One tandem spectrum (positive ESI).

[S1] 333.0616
333.0617  1000 = C12H14N4NaO4S+ (precursor)
156.0770  143 = C6H10N3O2+
156.0109  56 = C6H6NO2S+
108.0455  41 = C6H6NO+
177.0514  41
-> C12H14N4NaO4S+; most likely C12H14N4O4S as [M+Na]+. No structure assigned. This scan alone may not settle the call. RT 3.9 min.
Ranked candidates for C12H14N4O4S [M+Na]+: Sulfadoxine, COc1ncnc(NS(=O)(=O)c2ccc(N)cc2)c1OC: 0.11 | Sulfadimethoxine, COc1cc(NS(=O)(=O)c2ccc(N)cc2)nc(OC)n1: 0.05 | something else: 0.84

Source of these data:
Species named by the depositors: Mus musculus
Mass spectrometer: impact
Preparation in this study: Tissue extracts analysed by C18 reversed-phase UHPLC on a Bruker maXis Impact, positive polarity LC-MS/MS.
Method: C18 RP-UHPLC positive maXis Impact
